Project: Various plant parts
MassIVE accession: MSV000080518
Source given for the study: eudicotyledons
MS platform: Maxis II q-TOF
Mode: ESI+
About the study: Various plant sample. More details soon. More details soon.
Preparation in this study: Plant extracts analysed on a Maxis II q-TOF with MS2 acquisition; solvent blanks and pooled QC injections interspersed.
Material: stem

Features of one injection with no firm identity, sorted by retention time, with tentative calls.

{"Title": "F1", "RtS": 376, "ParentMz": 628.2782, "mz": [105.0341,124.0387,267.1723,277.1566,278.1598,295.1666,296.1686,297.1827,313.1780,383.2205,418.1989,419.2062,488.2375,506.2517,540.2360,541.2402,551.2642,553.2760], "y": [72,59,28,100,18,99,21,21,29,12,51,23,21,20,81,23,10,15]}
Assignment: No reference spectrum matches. Ranked ion formulas (unconfirmed): C33H42NO11+, score 0.08.

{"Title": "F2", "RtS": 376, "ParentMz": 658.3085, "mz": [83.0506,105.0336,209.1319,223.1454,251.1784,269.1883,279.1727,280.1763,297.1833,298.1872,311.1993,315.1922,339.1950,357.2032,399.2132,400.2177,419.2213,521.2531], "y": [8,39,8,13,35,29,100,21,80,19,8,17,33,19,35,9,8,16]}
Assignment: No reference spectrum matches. Ranked ion formulas (unconfirmed): C31H48NO14+, score 0.22. Low-mass fragments fit 83.0506 C5H7O+.

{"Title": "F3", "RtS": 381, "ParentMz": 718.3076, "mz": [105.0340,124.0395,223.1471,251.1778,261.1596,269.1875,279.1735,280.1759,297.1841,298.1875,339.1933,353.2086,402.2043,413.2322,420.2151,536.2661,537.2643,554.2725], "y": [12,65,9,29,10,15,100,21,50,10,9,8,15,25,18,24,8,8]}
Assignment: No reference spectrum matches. Ranked ion formulas (unconfirmed): C36H48NO14+, score 0.14.

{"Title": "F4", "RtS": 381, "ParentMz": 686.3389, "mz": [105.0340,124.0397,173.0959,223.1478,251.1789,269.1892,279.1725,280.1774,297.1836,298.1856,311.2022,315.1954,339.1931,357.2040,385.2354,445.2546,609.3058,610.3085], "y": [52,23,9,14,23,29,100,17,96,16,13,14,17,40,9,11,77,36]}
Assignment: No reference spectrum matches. Ranked ion formulas (unconfirmed): C33H52NO14+, score 0.16.

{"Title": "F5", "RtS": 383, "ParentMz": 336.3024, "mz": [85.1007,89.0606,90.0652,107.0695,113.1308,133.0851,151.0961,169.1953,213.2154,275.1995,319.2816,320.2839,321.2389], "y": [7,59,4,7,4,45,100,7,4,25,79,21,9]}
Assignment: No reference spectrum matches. No confident formula. Low-mass fragments fit 169.1953 C12H25+, 107.0695 C4H11O3+, 89.0606 C4H9O2+, 85.1007 C6H13+.

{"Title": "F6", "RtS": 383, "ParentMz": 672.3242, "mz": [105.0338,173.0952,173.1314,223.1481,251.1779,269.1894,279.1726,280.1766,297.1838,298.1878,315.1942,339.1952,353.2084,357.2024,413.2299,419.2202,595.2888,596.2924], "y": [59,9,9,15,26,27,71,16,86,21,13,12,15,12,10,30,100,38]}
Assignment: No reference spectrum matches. Ranked ion formulas (unconfirmed): C32H50NO14+, score 0.33.

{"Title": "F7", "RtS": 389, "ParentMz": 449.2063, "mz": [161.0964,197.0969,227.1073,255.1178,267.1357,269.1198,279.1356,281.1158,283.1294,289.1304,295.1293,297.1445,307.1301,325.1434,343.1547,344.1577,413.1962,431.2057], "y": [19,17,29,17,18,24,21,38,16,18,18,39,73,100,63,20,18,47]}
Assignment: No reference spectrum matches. Ranked ion formulas (unconfirmed): C26H29N2O5+, score 0.11.

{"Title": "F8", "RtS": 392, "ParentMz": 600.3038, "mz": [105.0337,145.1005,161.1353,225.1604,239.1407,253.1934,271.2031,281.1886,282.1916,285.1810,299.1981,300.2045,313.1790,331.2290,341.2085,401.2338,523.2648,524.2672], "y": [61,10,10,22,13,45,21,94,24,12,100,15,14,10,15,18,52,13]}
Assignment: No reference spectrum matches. Ranked ion formulas (unconfirmed): C29H46NO12+, score 0.27.

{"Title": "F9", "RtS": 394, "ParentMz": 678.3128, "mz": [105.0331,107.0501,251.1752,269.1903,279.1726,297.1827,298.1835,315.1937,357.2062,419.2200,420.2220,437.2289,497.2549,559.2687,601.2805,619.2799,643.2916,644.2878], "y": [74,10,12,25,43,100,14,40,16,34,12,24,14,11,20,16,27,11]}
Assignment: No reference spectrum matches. Ranked ion formulas (unconfirmed): C34H48NO13+, score 0.16.

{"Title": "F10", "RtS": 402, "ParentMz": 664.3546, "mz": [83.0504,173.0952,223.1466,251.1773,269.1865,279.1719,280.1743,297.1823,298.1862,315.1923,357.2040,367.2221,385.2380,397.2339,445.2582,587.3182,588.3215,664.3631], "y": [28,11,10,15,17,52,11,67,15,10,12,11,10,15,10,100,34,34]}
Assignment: Tentative composition C38H50NO9+. A better scan would help confirm this.
Peaks: m/z 587.3182 C33H47O9+ (C5H3N lost) | m/z 445.2582 C26H37O6+ | m/z 397.2339 C25H33O4+ | m/z 367.2221 C24H31O3+ | m/z 357.2040 C22H29O4+ | m/z 315.1923 C20H27O3+ | m/z 297.1823 C20H25O2+ | m/z 279.1719 C20H23O+ | m/z 269.1865 C19H25O+ | m/z 251.1773 C19H23+ | m/z 223.1466 C17H19+ | m/z 173.0952 C12H13O+ | m/z 83.0504 C5H7O+

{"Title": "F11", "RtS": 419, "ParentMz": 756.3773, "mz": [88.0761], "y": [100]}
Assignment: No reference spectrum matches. Ranked ion formulas (unconfirmed): C37H58NO15+, score 0.24. Low-mass fragments fit 88.0761 C4H10NO+.

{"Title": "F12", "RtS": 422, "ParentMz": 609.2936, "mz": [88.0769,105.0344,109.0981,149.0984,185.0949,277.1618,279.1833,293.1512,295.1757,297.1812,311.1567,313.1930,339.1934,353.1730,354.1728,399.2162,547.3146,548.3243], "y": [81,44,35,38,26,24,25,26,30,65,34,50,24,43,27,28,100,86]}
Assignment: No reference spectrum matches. No confident formula. Low-mass fragments fit 88.0769 C4H10NO+.

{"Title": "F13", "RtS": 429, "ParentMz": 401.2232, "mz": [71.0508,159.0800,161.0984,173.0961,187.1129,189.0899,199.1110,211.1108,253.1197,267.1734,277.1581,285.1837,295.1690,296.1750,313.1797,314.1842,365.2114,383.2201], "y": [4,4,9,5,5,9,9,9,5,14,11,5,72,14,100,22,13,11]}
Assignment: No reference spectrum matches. Ranked ion formulas (unconfirmed): C24H34O3P+, score 0.10.

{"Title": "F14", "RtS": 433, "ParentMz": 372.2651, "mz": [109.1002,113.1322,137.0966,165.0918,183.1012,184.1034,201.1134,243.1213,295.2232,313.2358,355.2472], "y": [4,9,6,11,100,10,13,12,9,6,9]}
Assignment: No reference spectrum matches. Ranked ion formulas (unconfirmed): C22H34N3O2+, score 0.15. Low-mass fragments fit 113.1322 C8H17+.

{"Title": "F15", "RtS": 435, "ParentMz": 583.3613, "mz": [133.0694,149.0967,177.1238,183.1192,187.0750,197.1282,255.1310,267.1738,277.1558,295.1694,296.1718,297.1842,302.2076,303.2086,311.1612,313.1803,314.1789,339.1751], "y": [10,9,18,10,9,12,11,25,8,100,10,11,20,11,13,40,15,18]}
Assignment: Tentative composition C35H51O7+.
Peaks: m/z 313.1803 C20H25O3+ | m/z 311.1612 C20H23O3+ | m/z 303.2086 C23H27+ | m/z 297.1842 C20H25O2+ | m/z 295.1694 C20H23O2+ | m/z 277.1558 C20H21O+ | m/z 267.1738 C19H23O+ | m/z 187.0750 C12H11O2+ | m/z 149.0967 C10H13O+

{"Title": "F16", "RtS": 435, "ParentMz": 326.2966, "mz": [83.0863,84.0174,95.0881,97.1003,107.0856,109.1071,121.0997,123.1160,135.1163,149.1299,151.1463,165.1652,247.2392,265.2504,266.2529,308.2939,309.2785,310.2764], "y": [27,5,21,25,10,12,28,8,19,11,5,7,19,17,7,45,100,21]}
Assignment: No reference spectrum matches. No confident formula. Low-mass fragments fit 97.1003 C7H13+, 83.0863 C6H11+.

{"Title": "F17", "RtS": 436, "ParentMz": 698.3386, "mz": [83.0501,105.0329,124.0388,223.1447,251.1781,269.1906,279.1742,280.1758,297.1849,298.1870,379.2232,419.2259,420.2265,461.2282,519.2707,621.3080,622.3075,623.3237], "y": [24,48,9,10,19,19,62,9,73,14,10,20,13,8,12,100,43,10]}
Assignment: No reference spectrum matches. Ranked ion formulas (unconfirmed): C34H52NO14+, score 0.21.

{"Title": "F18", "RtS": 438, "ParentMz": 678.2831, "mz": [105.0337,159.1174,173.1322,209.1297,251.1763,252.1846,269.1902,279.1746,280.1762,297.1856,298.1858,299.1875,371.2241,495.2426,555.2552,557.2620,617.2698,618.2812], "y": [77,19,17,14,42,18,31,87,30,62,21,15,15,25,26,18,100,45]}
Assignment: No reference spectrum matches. No confident formula.

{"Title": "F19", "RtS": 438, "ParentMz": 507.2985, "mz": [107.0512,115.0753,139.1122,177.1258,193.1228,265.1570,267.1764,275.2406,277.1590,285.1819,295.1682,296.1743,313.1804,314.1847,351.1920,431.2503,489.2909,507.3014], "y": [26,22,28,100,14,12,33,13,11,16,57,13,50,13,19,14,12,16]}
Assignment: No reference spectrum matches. Ranked ion formulas (unconfirmed): C26H43N4O4S+, score 0.17. Precursor loses H2O to 489.2909.

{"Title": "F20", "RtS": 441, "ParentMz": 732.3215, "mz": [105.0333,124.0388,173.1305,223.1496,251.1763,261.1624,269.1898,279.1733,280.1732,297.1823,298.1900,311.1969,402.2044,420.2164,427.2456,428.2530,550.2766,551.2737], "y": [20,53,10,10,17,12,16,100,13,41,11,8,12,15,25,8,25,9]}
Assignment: Tentative composition C37H50NO14+. A better scan would help confirm this.
Peaks: m/z 550.2766 C32H40NO7+ (C5H10O7 lost) | m/z 427.2456 C26H35O5+ | m/z 420.2164 C26H30NO4+ | m/z 402.2044 C26H28NO3+ | m/z 311.1969 C21H27O2+ | m/z 297.1823 C20H25O2+ | m/z 280.1732 C12H26NO6+ | m/z 279.1733 C20H23O+ | m/z 269.1898 C19H25O+ | m/z 261.1624 C20H21+ | m/z 251.1763 C19H23+ | m/z 223.1496 C17H19+ | m/z 173.1305 C13H17+ | m/z 105.0333 C7H5O+

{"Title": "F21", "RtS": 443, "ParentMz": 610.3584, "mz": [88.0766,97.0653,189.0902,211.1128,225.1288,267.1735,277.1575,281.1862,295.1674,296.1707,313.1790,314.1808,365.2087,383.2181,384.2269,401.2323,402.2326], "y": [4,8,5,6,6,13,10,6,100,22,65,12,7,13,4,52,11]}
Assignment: Tentative composition C32H52NO10+.
Peaks: m/z 402.2326 C16H36NO10+ | m/z 401.2323 C24H33O5+ | m/z 313.1790 C20H25O3+ | m/z 295.1674 C20H23O2+ | m/z 281.1862 C20H25O+ | m/z 277.1575 C20H21O+ | m/z 267.1735 C19H23O+ | m/z 225.1288 C16H17O+ | m/z 211.1128 C15H15O+ | m/z 189.0902 C12H13O2+ | m/z 97.0653 C6H9O+

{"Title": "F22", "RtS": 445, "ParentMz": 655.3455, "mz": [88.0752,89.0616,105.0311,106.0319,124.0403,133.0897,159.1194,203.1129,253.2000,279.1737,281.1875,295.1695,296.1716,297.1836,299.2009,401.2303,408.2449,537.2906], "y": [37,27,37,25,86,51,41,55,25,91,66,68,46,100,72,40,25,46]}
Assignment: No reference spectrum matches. No confident formula. Low-mass fragments fit 88.0752 C4H10NO+.

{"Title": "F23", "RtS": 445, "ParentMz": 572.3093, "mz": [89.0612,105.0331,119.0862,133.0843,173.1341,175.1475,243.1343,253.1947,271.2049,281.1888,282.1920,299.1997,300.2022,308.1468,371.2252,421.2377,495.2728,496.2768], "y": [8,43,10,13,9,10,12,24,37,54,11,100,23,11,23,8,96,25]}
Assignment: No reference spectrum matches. No confident formula. Low-mass fragments fit 89.0612 C4H9O2+.

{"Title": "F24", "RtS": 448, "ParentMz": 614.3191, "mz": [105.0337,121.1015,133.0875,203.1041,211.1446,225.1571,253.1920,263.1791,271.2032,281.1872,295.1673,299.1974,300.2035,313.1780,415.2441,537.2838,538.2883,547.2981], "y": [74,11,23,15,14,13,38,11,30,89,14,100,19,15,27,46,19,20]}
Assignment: Tentative composition C30H48NO12+.
Peaks: m/z 537.2838 C25H45O12+ (C5H3N lost) | m/z 415.2441 C25H35O5+ (C5H13NO7 lost) | m/z 313.1780 C20H25O3+ | m/z 299.1974 C20H27O2+ | m/z 295.1673 C20H23O2+ | m/z 281.1872 C20H25O+ | m/z 271.2032 C19H27O+ | m/z 263.1791 C20H23+ | m/z 253.1920 C19H25+ | m/z 203.1041 C13H15O2+ | m/z 121.1015 C9H13+ | m/z 105.0337 C7H5O+

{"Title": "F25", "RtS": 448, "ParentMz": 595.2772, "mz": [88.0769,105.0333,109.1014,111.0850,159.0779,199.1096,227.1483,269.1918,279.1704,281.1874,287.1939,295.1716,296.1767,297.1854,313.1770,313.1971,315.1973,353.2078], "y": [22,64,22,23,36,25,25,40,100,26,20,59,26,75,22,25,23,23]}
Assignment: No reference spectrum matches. No confident formula. Low-mass fragments fit 109.1014 C8H13+, 88.0769 C4H10NO+.
